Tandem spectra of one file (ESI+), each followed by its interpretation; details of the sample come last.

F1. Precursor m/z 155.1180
67.0545: 38 = C5H7+ (loss of C3H8N2O)
69.0701: 30 = C5H9+ (loss of C3H6N2O)
85.0399: 103 = C3H5N2O+ (loss of C5H10)
95.0857: 116 = C7H11+ (loss of CH4N2O)
97.0651: 57 = C6H9O+ (loss of C2H6N2)
99.0441: 24
99.0555: 56 = C4H7N2O+ (loss of C4H8)
109.1015: 152
137.0962: 38
155.1180: 999 = C8H15N2O+ precursor
Likely formula C8H14N2O ([M+H]+, ion C8H15N2O+). tR 179 s.
Structure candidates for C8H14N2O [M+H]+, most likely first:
- 4-pentyl-1,3-dihydroimidazol-2-one, CCCCCc1c[nH]c(=O)[nH]1 (13%)
- not listed (87%)

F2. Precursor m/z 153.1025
68.0499: 96 = C4H6N+ (loss of C4H7NO)
93.0701: 150 = C7H9+ (loss of CH4N2O)
94.0288: 65 = C5H4NO+ (loss of C3H9N)
95.0492: 31 = C6H7O+ (loss of C2H6N2)
96.0810: 68 = C6H10N+ (loss of C2H3NO)
108.0809: 72 = C7H10N+ (loss of CH3NO)
111.0807: 216 = C7H11O+ (loss of CH2N2)
122.0602: 30 = C7H8NO+ (loss of CH5N)
130.0167: 43
153.1025: 999 = C8H13N2O+ precursor
Likely formula C8H12N2O ([M+H]+, ion C8H13N2O+). tR 155 s.

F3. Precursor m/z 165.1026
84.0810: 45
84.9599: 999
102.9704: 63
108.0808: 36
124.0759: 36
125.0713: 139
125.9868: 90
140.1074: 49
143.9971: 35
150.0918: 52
Tentative composition C9H13N2O+. A better scan would help confirm this. Much of the strong signal is not assigned to this ion. tR 132 s.

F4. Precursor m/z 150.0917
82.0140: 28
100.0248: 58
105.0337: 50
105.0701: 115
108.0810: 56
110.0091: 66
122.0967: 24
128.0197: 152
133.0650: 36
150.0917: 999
Ion formula C9H12NO+; adduct and structure open. tR 166 s.

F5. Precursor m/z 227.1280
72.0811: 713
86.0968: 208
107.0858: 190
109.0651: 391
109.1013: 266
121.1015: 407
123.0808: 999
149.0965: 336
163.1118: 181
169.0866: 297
Losses from the precursor: CH2O2 + H2O to 163.1118. By mass alone: 169.0866 C9H13O3+, 163.1118 C11H15O+, 149.0965 C10H13O+, 123.0808 C8H11O+, 121.1015 C9H13+, 109.1013 C8H13+, 109.0651 C7H9O+, 107.0858 C8H11+, 86.0968 C5H12N+, 72.0811 C4H10N+. Commonly read as 86.0968 (leucine or isoleucine immonium), though other structures fit. No formula scored well. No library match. tR 174 s.

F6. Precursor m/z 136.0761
81.0701: 253 = C6H9+ (loss of C2HNO)
93.0701: 297 = C7H9+ (loss of HNCO)
95.0856: 599
96.0446: 648 = C5H6NO+ (loss of C3H4)
96.0809: 220
97.0523: 249
109.0846: 227
110.0604: 578 = C6H8NO+ (loss of C2H2)
110.0967: 999
122.0604: 280 = C7H8NO+ (loss of CH2)
Ion formula C8H10NO+; adduct and structure open. tR 145 s.

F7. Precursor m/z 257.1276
97.0650: 37 = C6H9O+
101.0599: 62 = C5H9O2+
123.0814: 81 = C8H11O+
137.0966: 60 = C9H13O+
149.0599: 34 = C9H9O2+
161.0712: 56 = C9H9N2O+ (loss of C6H8O)
165.0915: 33 = C10H13O2+ (loss of C5H4N2)
179.0820: 583 = C9H11N2O2+ (loss of C6H6)
197.1286: 50
257.1289: 999 = C15H17N2O2+ precursor
Tentative composition C15H17N2O2+. tR 183 s.

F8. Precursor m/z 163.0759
91.0648: 41
96.0444: 140
105.0337: 999 = C7H5O+ (loss of C3H6O)
106.0367: 48
116.0708: 69
118.0653: 304
120.0811: 71
121.0766: 46
135.0922: 177
163.0751: 360 = C10H11O2+ precursor
Likely formula C10H10O2 ([M+H]+, ion C10H11O2+). A better scan would help confirm this. tR 151 s.
Structure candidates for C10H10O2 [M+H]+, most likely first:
- Benzoylacetone, CC(=O)CC(=O)c1ccccc1 (23%)
- 6-(furan-2-yl)hex-5-yn-2-one, CC(=O)CCC#Cc1ccco1 (11%)
- 1-(7-methoxycyclohepta-1,3,4,6-tetraen-1-yl)ethanone, COC1=CC=C=CC=C1C(C)=O (10%)
- Allyl benzoate, C=CCOC(=O)c1ccccc1 (9%)
- not listed (47%)

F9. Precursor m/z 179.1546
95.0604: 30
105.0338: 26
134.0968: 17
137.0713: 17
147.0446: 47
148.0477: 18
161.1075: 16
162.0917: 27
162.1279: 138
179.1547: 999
Tentative composition C11H19N2+. tR 133 s.

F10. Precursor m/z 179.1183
73.0287: 15
96.0809: 21 = C6H10N+ (loss of C4H5NO)
105.0338: 37 = C7H5O+ (loss of C3H10N2)
122.0605: 16 = C7H8NO+ (loss of C3H7N)
138.0915: 19 = C8H12NO+ (loss of C2H3N)
151.1234: 32 = C9H15N2+ (loss of CO)
161.0715: 31
162.0913: 19 = C10H12NO+ (loss of NH3)
162.1283: 127
179.1185: 999 = C10H15N2O+ precursor
Tentative composition C10H15N2O+. tR 136 s.

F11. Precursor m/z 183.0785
85.0762: 124
95.0857: 95
98.9844: 999 = H4O4P+ (loss of C6H12)
101.9498: 76
113.9640: 462
123.0808: 321
127.0159: 495 = C2H8O4P+ (loss of C4H8)
131.9742: 69
141.9590: 130
155.0470: 161 = C4H12O4P+ (loss of C2H4)
[M+H]+ of C6H15O4P; a weak lead is Triethyl phosphate, CCOP(=O)(OCC)OCC or something close to it. tR 185 s.
Structure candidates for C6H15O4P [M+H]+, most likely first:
- Triethyl phosphate, CCOP(=O)(OCC)OCC (18%)
- not listed (82%)

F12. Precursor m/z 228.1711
59.0496: 48 = C3H7O+
70.0656: 50 = C4H8N+
72.0812: 320 = C4H10N+
109.0650: 45 = C7H9O+
115.0869: 36
121.1015: 37
123.0810: 83 = C8H11O+
129.1026: 999 = C6H13N2O+ (loss of C5H9NO)
149.0599: 35
157.0976: 76 = C7H13N2O2+ (loss of C4H9N)
Tentative composition C11H22N3O2+. Class: Carboxylic acids and derivatives. tR 141 s.

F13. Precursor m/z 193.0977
55.0548: 76 = C4H7+
82.0654: 594 = C5H8N+
94.0289: 195 = C5H4NO+ (loss of C5H9NO)
98.0603: 100 = C5H8NO+ (loss of C5H5NO)
126.0555: 124 = C6H8NO2+ (loss of C4H5N)
144.0659: 999
174.0916: 67
175.0869: 103 = C10H11N2O+ (loss of H2O)
176.0706: 66 = C10H10NO2+ (loss of NH3)
193.0977: 795 = C10H13N2O2+ precursor
Tentative composition C10H13N2O2+. tR 133 s.

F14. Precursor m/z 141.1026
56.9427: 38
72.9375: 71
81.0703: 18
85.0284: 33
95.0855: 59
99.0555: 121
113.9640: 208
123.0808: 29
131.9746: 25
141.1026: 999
Likely formula C7H12N2O ([M+H]+, ion C7H13N2O+). tR 149 s.

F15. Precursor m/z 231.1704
55.0547: 89 = C4H7+
59.0497: 63 = C3H7O+
72.0812: 956 = C4H10N+
86.0966: 999 = C5H12N+
97.0649: 103 = C6H9O+
101.0600: 93 = C5H9O2+
109.0650: 62 = C7H9O+
121.1016: 94 = C9H13+
123.0807: 233 = C8H11O+
155.0705: 87
[M+H]+ of C11H22N2O3; a weak lead is ValylIsoleucine, CCC(C)C(NC(=O)C(N)C(C)C)C(=O)O or something close to it. Class: Carboxylic acids and derivatives. tR 151 s.

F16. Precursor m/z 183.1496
70.0655: 999 = C4H8N+
72.9375: 69
95.0856: 131 = C7H11+ (loss of C3H8N2O)
113.9640: 568
123.0808: 397 = C8H11O+ (loss of C2H8N2)
131.9748: 75
138.0918: 265 = C8H12NO+ (loss of C2H7N)
141.9590: 158
165.0911: 66
183.1496: 210 = C10H19N2O+ precursor
Tentative composition C10H19N2O+. tR 137 s.
Structure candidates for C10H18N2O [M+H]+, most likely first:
- piperidin-1-yl(pyrrolidin-2-yl)methanone, O=C(C1CCCN1)N1CCCCC1 (6%)
- N-cyclopentylpyrrolidine-2-carboxamide, O=C(NC1CCCC1)C1CCCN1 (5%)
- not listed (89%)

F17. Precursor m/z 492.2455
60.0450: 104 = C2H6NO+
70.0655: 60 = C4H8N+
136.0762: 999 = C8H10NO+
137.0796: 39
177.1027: 52 = C10H13N2O+
181.0974: 74 = C9H13N2O2+
197.1291: 70 = C10H17N2O2+
205.0978: 55 = C11H13N2O2+
223.1081: 214 = C11H15N2O3+
225.1236: 95 = C11H17N2O3+
Likely formula C23H33N5O7 ([M+H]+, ion C23H34N5O7+). Class: Polypeptides. tR 151 s.
Structure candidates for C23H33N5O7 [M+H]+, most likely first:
- CC(C)CC(NC(=O)C1CCC(=O)N1)C(=O)NC(CO)C(=O)NC(Cc1ccc(O)cc1)C(N)=O (in silico) (14%)
- not listed (86%)

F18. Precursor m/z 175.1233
71.0859: 27 = C5H11+
72.0811: 12 = C4H10N+
76.0396: 20
97.0651: 26
108.0448: 17
130.0656: 111 = C9H8N+ (loss of C2H7N)
132.0811: 12 = C9H10N+ (loss of C2H5N)
148.0761: 17
158.0969: 14 = C11H12N+ (loss of NH3)
175.1235: 999 = C11H15N2+ precursor
Likely formula C11H14N2 ([M+H]+, ion C11H15N2+). tR 138 s.
Structure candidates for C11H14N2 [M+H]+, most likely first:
- Gramine, CN(C)Cc1c[nH]c2ccccc12 (17%)
- N,N-dimethyl-4-pyridin-4-ylbuta-1,3-dien-1-amine, CN(C)C=CC=Cc1ccncc1 (5%)
- 5-(2-Aminopropyl)indole, CC(N)Cc1ccc2[nH]ccc2c1 (4%)
- not listed (74%)

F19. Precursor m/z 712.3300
60.0449: 40
70.0655: 56 = C4H8N+
136.0762: 999 = C8H10NO+
193.0978: 103 = C10H13N2O2+
205.0977: 49 = C11H13N2O2+
221.0918: 48 = C11H13N2O3+
223.1080: 125 = C11H15N2O3+
251.1028: 39
312.1563: 57 = C14H22N3O5+
429.2139: 37
Likely formula C34H45N7O10 ([M+H]+, ion C34H46N7O10+). tR 167 s.
Structure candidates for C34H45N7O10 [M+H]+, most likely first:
- CC(C)CC(NC(=O)C1CCC(=O)N1)C(=O)NC(CO)C(=O)NC(Cc1ccc(O)cc1)C(=O)NCC(=O)NC(Cc1ccc(O)cc1)C(N)=O (in silico) (11%)
- CCC(C)C(NC(=O)C1CCC(=O)N1)C(=O)NC(CO)C(=O)NC(Cc1ccc(O)cc1)C(=O)NCC(=O)NC(Cc1ccc(O)cc1)C(N)=O (in silico) (3%)
- not listed (86%)

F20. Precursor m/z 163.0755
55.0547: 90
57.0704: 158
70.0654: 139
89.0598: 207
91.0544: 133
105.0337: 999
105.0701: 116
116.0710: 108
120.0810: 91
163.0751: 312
By mass alone: 105.0701 C8H9+, 91.0544 C7H7+, 70.0654 C4H8N+, 57.0704 C4H9+, 55.0547 C4H7+. No formula scored well. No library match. tR 177 s.

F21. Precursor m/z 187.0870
81.0450: 74 = C4H5N2+
81.0701: 77
109.0399: 627 = C5H5N2O+ (loss of C6H6)
109.0651: 220 = C7H9O+ (loss of C4H2N2)
111.0806: 71
123.0811: 58
125.0965: 66
127.0756: 75
153.0914: 48
187.0870: 999 = C11H11N2O+ precursor
Likely formula C11H10N2O ([M+H]+, ion C11H11N2O+). tR 169 s.

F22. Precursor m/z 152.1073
59.0736: 58
93.0699: 51 = C7H9+ (loss of C2H5NO)
96.0446: 78 = C5H6NO+ (loss of C4H8)
100.0242: 47
110.0602: 70 = C6H8NO+ (loss of C3H6)
111.0806: 49 = C7H11O+ (loss of C2H3N)
124.0762: 83 = C7H10NO+ (loss of C2H4)
128.0194: 96
129.0208: 60
152.1073: 999 = C9H14NO+ precursor
Ion formula C9H14NO+; adduct and structure open. tR 174 s.

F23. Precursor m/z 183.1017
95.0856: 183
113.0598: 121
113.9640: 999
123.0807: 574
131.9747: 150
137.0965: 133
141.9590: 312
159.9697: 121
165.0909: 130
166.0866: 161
Likely formula C10H14O3 ([M+H]+, ion C10H15O3+). Much of the strong signal is not assigned to this ion. tR 159 s.

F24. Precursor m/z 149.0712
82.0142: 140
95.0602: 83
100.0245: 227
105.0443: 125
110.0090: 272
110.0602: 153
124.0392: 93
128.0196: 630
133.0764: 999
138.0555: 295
Tentative composition C8H9N2O+. Much of the strong signal is not assigned to this ion. tR 140 s.

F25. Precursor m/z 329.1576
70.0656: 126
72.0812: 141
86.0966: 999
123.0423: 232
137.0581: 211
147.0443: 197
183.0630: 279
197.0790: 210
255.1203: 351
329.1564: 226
By mass alone: 86.0966 C5H12N+, 72.0812 C4H10N+, 70.0656 C4H8N+. Commonly read as 86.0966 (leucine or isoleucine immonium), though other structures fit. No formula scored well. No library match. tR 171 s.

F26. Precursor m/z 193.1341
135.0805: 19 = C9H11O+ (loss of C2H6N2)
137.0712: 11 = C7H9N2O+ (loss of C4H8)
150.0790: 31 = C8H10N2O+•
150.1284: 13 = C10H16N+ (loss of HNCO)
151.0868: 101 = C8H11N2O+ (loss of C3H6)
151.1123: 12 = C10H15O+ (loss of CH2N2)
165.1391: 13 = C10H17N2+ (loss of CO)
176.1078: 13 = C11H14NO+ (loss of NH3)
176.1439: 59
193.1342: 999 = C11H17N2O+ precursor
Tentative composition C11H17N2O+. tR 178 s.
Structure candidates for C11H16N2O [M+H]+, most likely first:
- Le-pyrrolopyrazine B, CC(C)Cc1ncc2n(c1=O)CCC2 (13%)
- not listed (87%)

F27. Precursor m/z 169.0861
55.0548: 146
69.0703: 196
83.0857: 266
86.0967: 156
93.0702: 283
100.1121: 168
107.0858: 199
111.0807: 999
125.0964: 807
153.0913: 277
Losses from the precursor: CO2 to 125.0964, C3H2O3 to 83.0857. By mass alone: 153.0913 C9H13O2+, 125.0964 C8H13O+, 111.0807 C7H11O+, 107.0858 C8H11+, 93.0702 C7H9+, 83.0857 C6H11+, 69.0703 C5H9+, 55.0548 C4H7+. No formula scored well. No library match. tR 152 s.

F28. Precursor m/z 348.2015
70.0655: 77
84.0810: 52
101.0600: 104 = C5H9O2+
109.0650: 259 = C7H9O+
111.0443: 52 = C6H7O2+
120.0810: 65
123.0807: 86 = C8H11O+
127.0757: 36
169.0862: 999 = C9H13O3+
170.0891: 69
Likely formula C16H26O7 ([M+NH4]+, ion C16H30NO7+). tR 158 s.

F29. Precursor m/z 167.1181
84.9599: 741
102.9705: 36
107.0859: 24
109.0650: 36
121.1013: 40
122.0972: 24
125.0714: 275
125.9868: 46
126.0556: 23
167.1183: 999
Ion formula C9H15N2O+; adduct and structure open. tR 163 s.

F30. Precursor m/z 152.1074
69.0703: 236 = C5H9+ (loss of C4H5NO)
82.0290: 93 = C4H4NO+ (loss of C5H10)
96.0446: 351 = C5H6NO+ (loss of C4H8)
109.1014: 65 = C8H13+ (loss of HNCO)
110.0603: 68 = C6H8NO+ (loss of C3H6)
111.0808: 80 = C7H11O+ (loss of C2H3N)
124.0760: 75 = C7H10NO+ (loss of C2H4)
124.1124: 59 = C8H14N+ (loss of CO)
128.0196: 96
152.1074: 999 = C9H14NO+ precursor
Tentative composition C9H14NO+. tR 142 s.

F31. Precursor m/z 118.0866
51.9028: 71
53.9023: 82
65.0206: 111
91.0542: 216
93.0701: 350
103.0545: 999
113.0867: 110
Ion formula C5H12NO2+; adduct and structure open. A better scan would help confirm this. Much of the strong signal is not assigned to this ion. tR 131 s.

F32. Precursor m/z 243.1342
72.0812: 160 = C4H10N+
84.0446: 683 = C4H6NO+
85.0480: 305
86.0967: 999 = C5H12N+
87.0999: 613
132.1024: 463 = C6H14NO2+
133.1059: 474
145.1339: 246 = C7H17N2O+ (loss of C4H2O3)
169.0863: 77 = C9H13O3+ (loss of C2H6N2O)
198.1326: 441
Likely formula C11H18N2O4 ([M+H]+, ion C11H19N2O4+). Class: Carboxylic acids and derivatives. tR 136 s.
Structure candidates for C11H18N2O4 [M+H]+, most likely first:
- Pyroglutamylleucine, CC(C)CC(NC(=O)C1CCC(=O)N1)C(=O)O (11%)
- CC=C(NC=O)C(=O)NC(CC(C)C)C(=O)O (in silico) (3%)
- not listed (86%)

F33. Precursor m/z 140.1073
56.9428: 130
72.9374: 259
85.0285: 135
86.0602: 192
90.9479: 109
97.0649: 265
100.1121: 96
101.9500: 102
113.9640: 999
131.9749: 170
Tentative composition C8H14NO+. Much of the strong signal is not assigned to this ion. tR 177 s.

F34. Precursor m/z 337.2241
70.0655: 887 = C4H8N+
86.0966: 95 = C5H12N+
127.0871: 272 = C6H11N2O+
129.1024: 110 = C6H13N2O+
181.0973: 129 = C9H13N2O2+
183.1497: 999 = C10H19N2O+
184.1527: 58
209.0927: 82 = C10H13N2O3+
211.1445: 211 = C11H19N2O2+
268.1660: 151 = C13H22N3O3+ (loss of C4H7N)
Tentative composition C17H29N4O3+. Another ion of the same compound would help confirm this. tR 130 s.

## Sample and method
Sample origin: Homo sapiens
Instrument: Q Exactive
Run details: treatment: hydrogen peroxide bleaching; method: C18 LC-MS/MS positive mode DDA, Q Exactive; material: tooth crown (enamel and dentin)
Project: phase 3 300 human teeth samples
MassIVE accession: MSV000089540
